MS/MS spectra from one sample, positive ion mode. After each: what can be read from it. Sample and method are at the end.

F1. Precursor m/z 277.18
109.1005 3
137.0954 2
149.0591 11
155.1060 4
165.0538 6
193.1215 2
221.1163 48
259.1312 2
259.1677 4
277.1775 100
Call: Fragments with one fitting formula: 155.1060 C9H15O2+, 109.1005 C8H13+. It comes off at 7.5 min.

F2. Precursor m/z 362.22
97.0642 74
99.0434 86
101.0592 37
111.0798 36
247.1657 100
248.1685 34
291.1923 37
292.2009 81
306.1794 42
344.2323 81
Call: Fragments with one fitting formula: 111.0798 C7H11O+, 101.0592 C5H9O2+. It comes off at 7.5 min.

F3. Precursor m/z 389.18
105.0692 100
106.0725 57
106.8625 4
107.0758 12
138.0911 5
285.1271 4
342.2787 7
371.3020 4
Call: Fragments with one fitting formula: 138.0911 C8H12NO+, 105.0692 C8H9+. It comes off at 7.6 min.

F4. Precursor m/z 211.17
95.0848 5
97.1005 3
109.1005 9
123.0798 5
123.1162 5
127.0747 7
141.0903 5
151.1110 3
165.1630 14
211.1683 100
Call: Fragments with one fitting formula: 165.1630 C12H21+, 151.1110 C10H15O+, 141.0903 C8H13O2+, 127.0747 C7H11O2+, 123.1162 C9H15+, 123.0798 C8H11O+, 109.1005 C8H13+, 97.1005 C7H13+, 95.0848 C7H11+. It comes off at 7.9 min.

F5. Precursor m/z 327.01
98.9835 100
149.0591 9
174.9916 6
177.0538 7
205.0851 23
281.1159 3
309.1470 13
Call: Likely inorganic or metal-containing ion. A better scan would help confirm this. It comes off at 8.1 min.

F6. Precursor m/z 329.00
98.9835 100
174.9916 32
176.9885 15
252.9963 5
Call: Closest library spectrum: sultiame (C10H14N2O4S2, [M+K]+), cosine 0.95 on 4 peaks; too weak to name it. It comes off at 8.1 min.

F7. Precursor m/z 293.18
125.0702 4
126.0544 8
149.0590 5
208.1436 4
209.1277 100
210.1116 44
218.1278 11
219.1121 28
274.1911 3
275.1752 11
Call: No annotation. It comes off at 8.2 min.

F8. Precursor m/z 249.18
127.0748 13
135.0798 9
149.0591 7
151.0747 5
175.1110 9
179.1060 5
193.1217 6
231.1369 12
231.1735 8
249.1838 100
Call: Fragments with one fitting formula: 127.0748 C7H11O2+. It comes off at 8.3 min.

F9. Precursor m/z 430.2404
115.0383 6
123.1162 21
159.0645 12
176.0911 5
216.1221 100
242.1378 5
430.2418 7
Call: Fragments with one fitting formula: 123.1162 C9H15+, 115.0383 C5H7O3+. It comes off at 8.6 min.

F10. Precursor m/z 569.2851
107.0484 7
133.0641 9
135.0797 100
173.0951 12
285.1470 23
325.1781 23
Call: Fragments with one fitting formula: 135.0797 C9H11O+. It comes off at 8.7 min.

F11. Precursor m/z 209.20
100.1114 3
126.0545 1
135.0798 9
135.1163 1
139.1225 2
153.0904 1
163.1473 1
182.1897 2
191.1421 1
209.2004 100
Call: Fragments with one fitting formula: 163.1473 C12H19+, 139.1225 C8H15N2+, 135.1163 C10H15+, 100.1114 C6H14N+. It comes off at 8.7 min.

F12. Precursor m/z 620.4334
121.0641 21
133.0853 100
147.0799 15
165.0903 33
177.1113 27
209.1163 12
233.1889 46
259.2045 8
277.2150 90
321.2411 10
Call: Fragments with one fitting formula: 133.0853 C6H13O3+, 121.0641 C8H9O+. It comes off at 8.8 min.

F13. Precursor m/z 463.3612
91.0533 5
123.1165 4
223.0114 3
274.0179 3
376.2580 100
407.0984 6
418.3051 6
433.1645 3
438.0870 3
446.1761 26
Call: Fragments with one fitting formula: 91.0533 C7H7+. It comes off at 8.9 min.

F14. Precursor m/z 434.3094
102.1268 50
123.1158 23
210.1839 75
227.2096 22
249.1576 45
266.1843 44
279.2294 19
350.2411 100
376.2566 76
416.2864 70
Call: Fragments with one fitting formula: 123.1158 C9H15+, 102.1268 C6H16N+. It comes off at 9.1 min.

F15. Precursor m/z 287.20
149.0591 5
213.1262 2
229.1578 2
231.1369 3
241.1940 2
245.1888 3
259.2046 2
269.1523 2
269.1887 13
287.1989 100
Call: Not annotated. It comes off at 9.1 min.

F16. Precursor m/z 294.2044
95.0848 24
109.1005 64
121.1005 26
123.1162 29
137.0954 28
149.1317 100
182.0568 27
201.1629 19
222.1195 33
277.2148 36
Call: Fragments with one fitting formula: 149.1317 C11H17+, 137.0954 C9H13O+, 123.1162 C9H15+, 121.1005 C9H13+, 109.1005 C8H13+, 95.0848 C7H11+. It comes off at 9.2 min.

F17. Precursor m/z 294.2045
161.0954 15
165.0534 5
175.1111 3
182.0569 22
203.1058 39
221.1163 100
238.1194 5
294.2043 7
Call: No annotation. It comes off at 9.2 min.

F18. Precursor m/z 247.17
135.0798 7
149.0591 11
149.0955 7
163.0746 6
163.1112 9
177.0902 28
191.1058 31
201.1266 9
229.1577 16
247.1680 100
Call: Fragments with one fitting formula: 163.1112 C11H15O+, 149.0955 C10H13O+, 135.0798 C9H11O+. It comes off at 9.3 min.

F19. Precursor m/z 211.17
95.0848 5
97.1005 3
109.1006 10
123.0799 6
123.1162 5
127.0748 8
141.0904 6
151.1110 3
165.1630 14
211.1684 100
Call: Fragments with one fitting formula: 165.1630 C12H21+, 151.1110 C10H15O+, 141.0904 C8H13O2+, 127.0748 C7H11O2+, 123.1162 C9H15+, 123.0799 C8H11O+, 109.1006 C8H13+, 97.1005 C7H13+, 95.0848 C7H11+. It comes off at 9.4 min.

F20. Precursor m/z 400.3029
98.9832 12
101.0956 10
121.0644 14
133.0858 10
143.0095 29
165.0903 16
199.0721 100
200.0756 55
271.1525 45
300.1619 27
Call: Fragments with one fitting formula: 133.0858 C6H13O3+, 121.0644 C8H9O+, 101.0956 C6H13O+. It comes off at 9.5 min.

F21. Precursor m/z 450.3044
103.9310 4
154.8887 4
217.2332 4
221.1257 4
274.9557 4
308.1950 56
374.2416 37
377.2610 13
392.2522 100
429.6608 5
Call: Unassigned. It comes off at 9.6 min.

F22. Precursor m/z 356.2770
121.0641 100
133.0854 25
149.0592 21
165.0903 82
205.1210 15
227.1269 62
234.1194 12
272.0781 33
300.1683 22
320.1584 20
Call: Fragments with one fitting formula: 133.0854 C6H13O3+, 121.0641 C8H9O+. It comes off at 9.7 min.

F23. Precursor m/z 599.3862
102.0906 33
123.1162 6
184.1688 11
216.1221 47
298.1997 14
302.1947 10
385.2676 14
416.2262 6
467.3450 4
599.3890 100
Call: Fragments with one fitting formula: 123.1162 C9H15+. It comes off at 9.7 min.

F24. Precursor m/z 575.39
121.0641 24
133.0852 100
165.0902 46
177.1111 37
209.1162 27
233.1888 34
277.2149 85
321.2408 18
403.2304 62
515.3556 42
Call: Fragments with one fitting formula: 133.0852 C6H13O3+. It comes off at 9.7 min.

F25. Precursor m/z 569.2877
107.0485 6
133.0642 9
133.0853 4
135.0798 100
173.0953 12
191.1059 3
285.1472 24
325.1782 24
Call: Fragments with one fitting formula: 135.0798 C9H11O+. It comes off at 9.8 min.

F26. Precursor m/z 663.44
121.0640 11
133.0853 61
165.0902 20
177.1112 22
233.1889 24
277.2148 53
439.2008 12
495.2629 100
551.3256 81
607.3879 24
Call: Fragments with one fitting formula: 133.0853 C6H13O3+. It comes off at 9.8 min.

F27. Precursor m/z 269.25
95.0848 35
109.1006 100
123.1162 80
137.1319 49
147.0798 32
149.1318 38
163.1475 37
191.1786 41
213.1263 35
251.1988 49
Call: No annotation. It comes off at 9.8 min.

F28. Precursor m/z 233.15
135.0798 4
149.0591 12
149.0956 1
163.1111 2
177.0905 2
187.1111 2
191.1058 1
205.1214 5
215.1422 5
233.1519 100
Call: Fragments with one fitting formula: 163.1111 C11H15O+. It comes off at 9.9 min.

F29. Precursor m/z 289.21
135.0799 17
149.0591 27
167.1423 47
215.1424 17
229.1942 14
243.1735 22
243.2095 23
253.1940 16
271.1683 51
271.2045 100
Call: Fragments with one fitting formula: 167.1423 C11H19O+. It comes off at 10.1 min.

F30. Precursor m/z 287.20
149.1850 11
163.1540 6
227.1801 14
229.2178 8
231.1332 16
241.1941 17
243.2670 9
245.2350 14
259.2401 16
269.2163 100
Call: No confident match or formula. It comes off at 10.1 min.

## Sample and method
Species: Homo sapiens
Mass spectrometer: LTQ Orbitrap Velos
Sample metadata: material: primary human microvascular endothelial cells; extract: MPLEx chloroform phase (lipids); method: lipidomics, positive mode, HSS T3 column, LTQ Orbitrap Velos; treatment: mock infection; time: 12 h
Dataset: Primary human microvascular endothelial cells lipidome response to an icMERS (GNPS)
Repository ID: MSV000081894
